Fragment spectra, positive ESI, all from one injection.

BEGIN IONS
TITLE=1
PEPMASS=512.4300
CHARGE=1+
60.045 91
81.070 15 C6H9+
82.065 18
89.060 20
93.070 16 C7H9+
95.049 20 C6H7O+
95.086 26 C7H11+
126.092 21
138.091 100
139.075 18 C8H11O2+
154.086 18 C8H12NO2+
156.102 59 C8H14NO2+
174.113 15 C8H16NO3+
189.164 16 C14H21+
191.179 19 C14H23+
203.180 43 C15H23+
494.420 33 C30H56NO4+ (H2O lost)
512.432 97 precursor
END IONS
Best ion formula, uncertain: C30H58NO5+. This scan alone may not settle the call. RT 332 s.

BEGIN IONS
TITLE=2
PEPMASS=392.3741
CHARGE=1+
57.070 36 C4H9+
71.086 40 C5H11+
73.029 9 C3H5O2+
81.070 5 C6H9+
83.086 6 C6H11+
85.101 22 C6H13+
89.060 100
95.086 3
97.101 8 C7H13+
107.070 7 C4H11O3+
133.086 30
149.024 66
149.060 9
150.027 9
151.097 68 C6H15O4+
157.101 3
167.034 7
375.346 11 C22H47O4+ (NH3 lost)
END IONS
Tentatively 2-[2-(2-hexadecoxyethoxy)ethoxy]ethanol, CCCCCCCCCCCCCCCCOCCOCCOCCO or a related isomer (C22H46O4, [M+NH4]+). RT 333 s.
Ranked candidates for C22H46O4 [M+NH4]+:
2-[2-(2-hexadecoxyethoxy)ethoxy]ethanol, CCCCCCCCCCCCCCCCOCCOCCOCCO, p=0.52
2-[2-[2-(2-hexyldecoxy)ethoxy]ethoxy]ethanol, CCCCCCCCC(CCCCCC)COCCOCCOCCO, p=0.04
CC(C)CCCCCCCCCCCCCOCCOCCOCCO (in silico), p=0.03
none of these, p=0.41

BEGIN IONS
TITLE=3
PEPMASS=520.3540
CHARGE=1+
57.070 79 C4H9+
59.050 41 C3H7O+
71.086 62 C5H11+
81.070 19 C6H9+
85.101 36 C6H13+
87.044 33
89.060 74
117.091 20
133.086 45
171.139 16
177.112 19
251.046 44 C12H12O4P+
307.109 55 C16H20O4P+
363.173 100 C20H28O4P+
364.176 23
419.234 43 C24H36O4P+
420.239 16
475.300 17 C28H44O4P+ (C2H7N lost)
END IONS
Ion C30H51NO4P+, likely [M+NH4]+ of C30H47O4P; structure open. RT 330 s.
Ranked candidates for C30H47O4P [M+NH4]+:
bis(2,4-ditert-butylphenyl) ethyl phosphate, CCOP(=O)(Oc1ccc(C(C)(C)C)cc1C(C)(C)C)Oc1ccc(C(C)(C)C)cc1C(C)(C)C, p=0.45
none of these, p=0.55

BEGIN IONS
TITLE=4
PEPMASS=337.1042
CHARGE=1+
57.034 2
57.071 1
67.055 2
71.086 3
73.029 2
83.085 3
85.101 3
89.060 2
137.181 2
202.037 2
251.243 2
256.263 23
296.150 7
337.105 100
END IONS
Best ion formula, uncertain: C18H18NaO5+. This scan alone may not settle the call. RT 338 s.

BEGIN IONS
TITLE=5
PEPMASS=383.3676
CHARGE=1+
59.050 24
69.070 23 C5H9+
71.086 32 C5H11+
81.070 70 C6H9+
83.086 28 C6H11+
87.044 82
95.086 58 C7H11+
97.101 26 C7H13+
109.101 61 C8H13+
121.101 26 C9H13+
123.117 27 C9H15+
133.101 23 C10H13+
135.117 57 C10H15+
147.117 74 C11H15+
149.133 29 C11H17+
161.133 71 C12H17+
175.148 31 C13H19+
383.369 100 precursor
END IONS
Ion formula C28H47+; adduct and structure open. Likely class: Steroids and steroid derivatives. RT 338 s.
Ranked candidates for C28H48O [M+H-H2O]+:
Campesterol, CC(C)C(C)CCC(C)C1CCC2C3CC=C4CC(O)CCC4(C)C3CCC12C, p=0.28
none of these, p=0.72

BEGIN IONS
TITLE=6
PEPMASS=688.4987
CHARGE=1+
57.034 20 C3H5O+
57.070 16 C4H9+
59.050 100 C3H7O+
71.086 19 C5H11+
81.070 16 C6H9+
83.086 13 C6H11+
87.044 20 C4H7O2+
89.060 18
95.086 15 C7H11+
97.101 46 C7H13+
107.086 15 C8H11+
117.091 25 C6H13O2+
125.096 54 C8H13O+
189.112 42 C9H17O4+
227.128 89 C12H19O4+
397.223 41
415.233 25 C21H35O8+
483.370 24 C28H51O6+
END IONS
Best ion formula, uncertain: C37H70NO10+. RT 334 s.

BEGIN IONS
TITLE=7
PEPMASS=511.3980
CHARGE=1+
55.055 38 C4H7+
57.070 80 C4H9+
67.055 24 C5H7+
69.070 25 C5H9+
71.086 75 C5H11+
81.070 48 C6H9+
83.086 54 C6H11+
85.101 41 C6H13+
89.060 41
95.086 56 C7H11+
97.101 95 C7H13+
109.101 37 C8H13+
125.096 93 C8H13O+
133.086 32
149.060 29 C9H9O2+
189.112 52 C9H17O4+
227.128 34 C12H19O4+
511.399 100 precursor
END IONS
Best ion formula, uncertain: C30H55O6+. Likely class: Glycerolipids. RT 337 s.

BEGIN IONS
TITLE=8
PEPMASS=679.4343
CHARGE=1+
57.070 52 C4H9+
59.050 100 C3H7O+
60.045 50
71.086 60 C5H11+
81.070 27 C6H9+
83.086 31 C6H11+
85.101 32 C6H13+
87.044 47 C4H7O2+
89.060 98
95.086 25 C7H11+
96.081 24
114.091 47
117.091 30 C6H13O2+
132.102 49
133.086 61
498.452 48
499.454 24 C34H59O2+
679.439 82 precursor
END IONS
Best ion formula, uncertain: C36H64NaO10+. RT 330 s.

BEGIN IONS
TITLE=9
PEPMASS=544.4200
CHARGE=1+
57.070 48 C4H9+
71.086 46 C5H11+
81.070 65 C6H9+
95.049 56 C6H7O+
95.086 60 C7H11+
97.065 31 C6H9O+
99.044 46 C5H7O2+
123.081 59 C8H11O+
149.060 40 C9H9O2+
155.070 38 C8H11O3+
161.096 28 C11H13O+
165.091 42 C10H13O2+
179.107 39 C11H15O2+
207.102 100 C12H15O3+
225.112 72 C12H17O4+
243.123 31 C12H19O5+
341.306 38 C21H41O3+
509.385 60 C30H53O6+ (H2O + NH3 lost)
END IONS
Ion C30H58NO7+, likely [M+NH4]+ of C30H54O7; structure open. RT 334 s.

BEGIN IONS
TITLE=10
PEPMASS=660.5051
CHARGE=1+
57.034 20 C3H5O+
57.070 30 C4H9+
59.050 100 C3H7O+
71.086 41 C5H11+
81.070 29 C6H9+
83.086 23 C6H11+
87.044 34 C4H7O2+
89.060 82
95.086 31 C7H11+
97.101 39 C7H13+
117.091 27 C6H13O2+
125.096 56 C8H13O+
133.086 37
189.112 45 C9H17O4+
227.128 37 C12H19O4+
313.272 23 C19H37O3+
369.230 24
387.239 28 C20H35O7+
END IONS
Best ion formula, uncertain: C36H70NO9+. RT 338 s.

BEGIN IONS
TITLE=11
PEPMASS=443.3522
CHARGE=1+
57.070 8 C4H9+
60.045 8
69.070 10 C5H9+
71.086 7 C5H11+
81.070 10 C6H9+
83.086 10 C6H11+
95.086 16 C7H11+
97.065 8 C6H9O+
106.050 7
109.101 10 C8H13+
125.060 7 C7H9O2+
153.091 13 C9H13O2+
339.268 8 C24H35O+
340.276 11 C24H36O+•
383.330 16 C27H43O+ (C2H4O2 lost)
425.342 100 C29H45O2+ (H2O lost)
426.345 35
443.349 12 precursor
END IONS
Ion C29H47O3+, likely [M+H]+ of C29H46O3; structure open. RT 331 s.
Ranked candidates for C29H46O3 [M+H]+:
7-Oxocholesteryl acetate, CC(=O)OC1CCC2(C)C(=CC(=O)C3C2CCC2(C)C(C(C)CCCC(C)C)CCC32)C1, p=0.24
CC(=O)C1(O)CCC2(C)C(=CC(=O)C3C2CCC2(C)C(C(C)CCCC(C)C)CCC32)C1, p=0.04
none of these, p=0.72

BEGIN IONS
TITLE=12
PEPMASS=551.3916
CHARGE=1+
55.055 1 C4H7+
57.070 4 C4H9+
69.070 2 C5H9+
71.086 4 C5H11+
81.070 2 C6H9+
83.086 1 C6H11+
85.101 3 C6H13+
89.060 3
95.086 3 C7H11+
97.101 2 C7H13+
109.101 1 C8H13+
125.096 1 C8H13O+
133.086 1
211.094 16 C9H16NaO4+
212.098 1
267.121 4 C12H20NaO5+
341.306 4 C21H41O3+
551.392 100 precursor
END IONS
Best ion formula, uncertain: C30H56NaO7+. RT 336 s.

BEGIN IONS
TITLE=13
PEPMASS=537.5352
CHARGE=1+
57.070 2
71.086 2
73.029 1
85.101 1
89.060 3
101.071 2
254.248 1
281.295 31 C18H37N2+
282.278 100 C18H36NO+
283.282 17
299.305 24 C18H39N2O+
300.308 5
311.290 1
497.278 1
537.535 6 precursor
END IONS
Tentatively N-[2-(hexadecanoylamino)ethyl]hexadecanamide, CCCCCCCCCCCCCCCC(=O)NCCNC(=O)CCCCCCCCCCCCCCC or a related isomer (C34H68N2O2, [M+H]+). Likely class: Fatty Acyls. RT 331 s.
Ranked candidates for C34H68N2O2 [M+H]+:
N-[2-(hexadecanoylamino)ethyl]hexadecanamide, CCCCCCCCCCCCCCCC(=O)NCCNC(=O)CCCCCCCCCCCCCCC, p=0.68
none of these, p=0.32

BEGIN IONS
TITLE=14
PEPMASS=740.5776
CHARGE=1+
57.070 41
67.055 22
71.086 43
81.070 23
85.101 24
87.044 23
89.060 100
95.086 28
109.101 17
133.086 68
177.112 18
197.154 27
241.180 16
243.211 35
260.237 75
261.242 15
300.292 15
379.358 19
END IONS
By mass alone: 109.101 C8H13+, 95.086 C7H11+, 89.060 C4H9O2+, 87.044 C4H7O2+, 85.101 C6H13+, 81.070 C6H9+, 71.086 C5H11+, 67.055 C5H7+, 57.070 C4H9+. Formula candidates: C39H83NO9P+ (score 0.13, explains 100%). RT 334 s.

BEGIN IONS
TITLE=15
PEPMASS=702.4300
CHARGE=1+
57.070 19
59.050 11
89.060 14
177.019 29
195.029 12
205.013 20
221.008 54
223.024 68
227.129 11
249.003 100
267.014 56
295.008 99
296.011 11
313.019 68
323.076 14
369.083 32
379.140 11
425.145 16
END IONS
By mass alone: 89.060 C4H9O2+, 59.050 C3H7O+, 57.070 C4H9+. RT 337 s.

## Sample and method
Organism or sample type: Homo sapiens
Mass spectrometer: Q Exactive
Material: feces
Method: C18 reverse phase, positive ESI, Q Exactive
Extract: ethanol-water (9:1)
Time: day 3
